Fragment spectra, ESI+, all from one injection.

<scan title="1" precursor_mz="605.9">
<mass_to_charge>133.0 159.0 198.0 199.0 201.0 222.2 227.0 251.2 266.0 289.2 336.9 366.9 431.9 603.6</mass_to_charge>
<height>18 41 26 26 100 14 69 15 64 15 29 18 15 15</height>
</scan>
Likely inorganic or metal-containing ion. Confidence 0.65. Eluted at 683 s.

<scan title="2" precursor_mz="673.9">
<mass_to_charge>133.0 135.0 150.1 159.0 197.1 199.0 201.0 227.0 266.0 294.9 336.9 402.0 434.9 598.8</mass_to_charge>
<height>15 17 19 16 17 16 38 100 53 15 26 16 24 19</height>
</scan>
Likely inorganic or metal-containing ion. Confidence 0.65. Eluted at 690 s.

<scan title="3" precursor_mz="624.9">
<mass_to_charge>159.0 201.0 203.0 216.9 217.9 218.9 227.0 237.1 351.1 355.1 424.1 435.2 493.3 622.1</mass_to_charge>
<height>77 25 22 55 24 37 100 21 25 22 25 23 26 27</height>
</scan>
Likely inorganic or metal-containing ion. Confidence 0.65. Eluted at 670 s.

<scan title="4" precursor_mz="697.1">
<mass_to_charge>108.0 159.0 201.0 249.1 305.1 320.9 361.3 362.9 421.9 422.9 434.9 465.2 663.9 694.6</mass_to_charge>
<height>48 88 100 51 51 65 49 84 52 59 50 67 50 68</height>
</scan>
Likely inorganic or metal-containing ion. Confidence 0.65. Eluted at 612 s.

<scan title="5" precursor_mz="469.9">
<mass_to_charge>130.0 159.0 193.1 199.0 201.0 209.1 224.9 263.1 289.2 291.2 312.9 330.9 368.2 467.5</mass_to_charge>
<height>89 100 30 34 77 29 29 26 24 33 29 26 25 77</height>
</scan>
Likely inorganic or metal-containing ion. Confidence 0.65. Eluted at 628 s.

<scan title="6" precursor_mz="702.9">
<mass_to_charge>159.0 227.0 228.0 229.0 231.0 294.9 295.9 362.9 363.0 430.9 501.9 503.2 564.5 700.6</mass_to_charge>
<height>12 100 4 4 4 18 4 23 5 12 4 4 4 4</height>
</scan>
Probably not a sample metabolite as such: salt cluster ion, C10O10F15Na6+. Confidence 0.64. Eluted at 686 s.

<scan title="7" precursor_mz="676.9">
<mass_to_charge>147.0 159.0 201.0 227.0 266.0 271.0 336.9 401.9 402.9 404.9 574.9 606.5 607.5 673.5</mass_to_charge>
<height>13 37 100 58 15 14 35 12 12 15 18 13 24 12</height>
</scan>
Likely inorganic or metal-containing ion. Confidence 0.65. Eluted at 657 s.

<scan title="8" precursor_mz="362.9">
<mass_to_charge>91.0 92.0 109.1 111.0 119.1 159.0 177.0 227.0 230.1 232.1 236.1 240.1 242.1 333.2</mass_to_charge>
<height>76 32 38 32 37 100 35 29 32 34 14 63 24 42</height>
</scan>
Likely inorganic or metal-containing ion. This scan alone may not settle the call. Confidence 0.75. Eluted at 693 s.

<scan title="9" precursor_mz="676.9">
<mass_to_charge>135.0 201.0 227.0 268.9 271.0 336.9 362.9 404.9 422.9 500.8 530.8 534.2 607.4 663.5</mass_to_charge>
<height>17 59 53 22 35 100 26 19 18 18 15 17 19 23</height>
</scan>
Likely inorganic or metal-containing ion. Confidence 0.65. Eluted at 676 s.

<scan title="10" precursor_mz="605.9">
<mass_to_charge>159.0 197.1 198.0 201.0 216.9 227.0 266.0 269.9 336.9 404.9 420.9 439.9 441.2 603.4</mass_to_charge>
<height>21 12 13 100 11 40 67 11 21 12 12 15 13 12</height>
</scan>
Likely inorganic or metal-containing ion. Confidence 0.65. Eluted at 696 s.

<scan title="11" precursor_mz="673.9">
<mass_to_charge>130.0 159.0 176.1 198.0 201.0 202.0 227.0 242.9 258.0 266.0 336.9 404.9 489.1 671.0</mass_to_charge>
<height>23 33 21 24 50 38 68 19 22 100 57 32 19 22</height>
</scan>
Likely inorganic or metal-containing ion. Confidence 0.65. Eluted at 692 s.

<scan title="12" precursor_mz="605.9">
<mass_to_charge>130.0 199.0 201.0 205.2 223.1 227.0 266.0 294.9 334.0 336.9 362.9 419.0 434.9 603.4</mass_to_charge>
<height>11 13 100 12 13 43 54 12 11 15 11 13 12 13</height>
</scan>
Likely inorganic or metal-containing ion. Confidence 0.65. Eluted at 652 s.

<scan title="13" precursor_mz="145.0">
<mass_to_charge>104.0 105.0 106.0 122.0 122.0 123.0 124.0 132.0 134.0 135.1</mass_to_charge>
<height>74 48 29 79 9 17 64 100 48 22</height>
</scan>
Likely inorganic or metal-containing ion. Confidence 0.80. Eluted at 638 s.

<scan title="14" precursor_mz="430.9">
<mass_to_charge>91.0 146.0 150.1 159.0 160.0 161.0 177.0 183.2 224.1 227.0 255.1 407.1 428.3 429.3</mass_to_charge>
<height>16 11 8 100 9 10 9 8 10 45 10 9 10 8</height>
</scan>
Likely inorganic or metal-containing ion. This scan alone may not settle the call. Confidence 0.78. Eluted at 621 s.

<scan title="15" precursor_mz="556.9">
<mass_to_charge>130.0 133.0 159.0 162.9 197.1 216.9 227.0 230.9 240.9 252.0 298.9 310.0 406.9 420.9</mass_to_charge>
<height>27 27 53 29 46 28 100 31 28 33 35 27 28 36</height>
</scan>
Likely inorganic or metal-containing ion. Confidence 0.65. Eluted at 679 s.

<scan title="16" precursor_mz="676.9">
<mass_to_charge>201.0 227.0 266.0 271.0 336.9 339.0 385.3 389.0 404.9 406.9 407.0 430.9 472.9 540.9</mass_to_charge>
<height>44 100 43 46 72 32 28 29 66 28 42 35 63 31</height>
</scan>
Likely inorganic or metal-containing ion. Confidence 0.65. Eluted at 691 s.

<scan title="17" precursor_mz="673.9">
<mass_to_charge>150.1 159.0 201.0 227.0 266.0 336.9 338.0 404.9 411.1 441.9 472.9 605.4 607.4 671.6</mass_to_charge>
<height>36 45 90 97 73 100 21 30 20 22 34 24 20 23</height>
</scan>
Likely inorganic or metal-containing ion. Confidence 0.65. Eluted at 699 s.

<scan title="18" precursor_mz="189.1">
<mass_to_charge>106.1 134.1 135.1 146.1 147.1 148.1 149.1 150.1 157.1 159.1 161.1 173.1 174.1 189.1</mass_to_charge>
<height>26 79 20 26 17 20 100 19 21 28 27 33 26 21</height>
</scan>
Ion C12H17N2+, likely [M+H]+ of C12H16N2; structure open. Confidence 0.85. Eluted at 694 s.

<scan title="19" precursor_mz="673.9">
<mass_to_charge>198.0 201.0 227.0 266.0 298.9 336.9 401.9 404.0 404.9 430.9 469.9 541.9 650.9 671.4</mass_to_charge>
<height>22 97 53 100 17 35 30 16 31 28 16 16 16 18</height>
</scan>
Likely inorganic or metal-containing ion. Confidence 0.65. Eluted at 700 s.

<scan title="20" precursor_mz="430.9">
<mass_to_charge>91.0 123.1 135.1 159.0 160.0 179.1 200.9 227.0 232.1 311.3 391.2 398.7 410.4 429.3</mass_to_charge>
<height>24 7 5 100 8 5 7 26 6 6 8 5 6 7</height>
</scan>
Likely inorganic or metal-containing ion. Confidence 0.80. Eluted at 620 s.

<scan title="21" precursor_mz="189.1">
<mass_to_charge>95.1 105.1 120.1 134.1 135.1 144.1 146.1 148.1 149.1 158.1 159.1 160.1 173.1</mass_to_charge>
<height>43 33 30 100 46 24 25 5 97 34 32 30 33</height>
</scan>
Ion formula probably C12H17N2+. This scan alone may not settle the call. Eluted at 685 s.

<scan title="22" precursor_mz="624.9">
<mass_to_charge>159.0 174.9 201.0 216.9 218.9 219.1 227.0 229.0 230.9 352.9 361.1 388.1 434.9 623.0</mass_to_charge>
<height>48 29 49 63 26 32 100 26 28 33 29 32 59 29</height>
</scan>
Likely inorganic or metal-containing ion. Confidence 0.65. Eluted at 663 s.

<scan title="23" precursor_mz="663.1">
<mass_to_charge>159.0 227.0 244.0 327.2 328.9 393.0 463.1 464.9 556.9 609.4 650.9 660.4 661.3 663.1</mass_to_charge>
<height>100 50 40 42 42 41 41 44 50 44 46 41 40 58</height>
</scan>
Likely inorganic or metal-containing ion. Confidence 0.65. Eluted at 605 s.

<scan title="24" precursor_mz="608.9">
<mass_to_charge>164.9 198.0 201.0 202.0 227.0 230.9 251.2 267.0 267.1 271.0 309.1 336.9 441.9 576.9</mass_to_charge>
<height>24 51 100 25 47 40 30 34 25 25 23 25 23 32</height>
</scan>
Likely inorganic or metal-containing ion. Confidence 0.65. Eluted at 604 s.

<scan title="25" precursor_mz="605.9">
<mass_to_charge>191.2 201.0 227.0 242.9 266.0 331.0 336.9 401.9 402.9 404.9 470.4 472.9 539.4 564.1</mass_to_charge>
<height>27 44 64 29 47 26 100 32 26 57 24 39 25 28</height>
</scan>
Likely inorganic or metal-containing ion. Confidence 0.65. Eluted at 676 s.

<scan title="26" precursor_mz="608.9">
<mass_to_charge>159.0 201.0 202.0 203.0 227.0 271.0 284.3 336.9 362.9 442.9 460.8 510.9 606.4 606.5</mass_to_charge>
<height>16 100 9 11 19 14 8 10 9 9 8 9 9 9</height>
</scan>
Likely inorganic or metal-containing ion. Confidence 0.65. Eluted at 608 s.

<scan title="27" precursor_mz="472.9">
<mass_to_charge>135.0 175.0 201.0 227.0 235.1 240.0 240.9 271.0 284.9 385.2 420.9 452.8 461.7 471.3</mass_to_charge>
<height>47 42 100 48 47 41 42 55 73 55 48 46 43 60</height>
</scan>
Likely inorganic or metal-containing ion. Confidence 0.65. Eluted at 593 s.

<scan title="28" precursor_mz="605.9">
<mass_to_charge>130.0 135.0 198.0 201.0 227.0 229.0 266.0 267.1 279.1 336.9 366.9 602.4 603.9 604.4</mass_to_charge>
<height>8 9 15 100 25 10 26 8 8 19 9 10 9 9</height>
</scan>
Likely inorganic or metal-containing ion. Confidence 0.65. Eluted at 649 s.

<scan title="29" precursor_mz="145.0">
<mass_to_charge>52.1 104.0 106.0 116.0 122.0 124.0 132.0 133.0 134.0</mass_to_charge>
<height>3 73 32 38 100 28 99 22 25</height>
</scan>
Likely inorganic or metal-containing ion. Confidence 0.80. Eluted at 673 s.
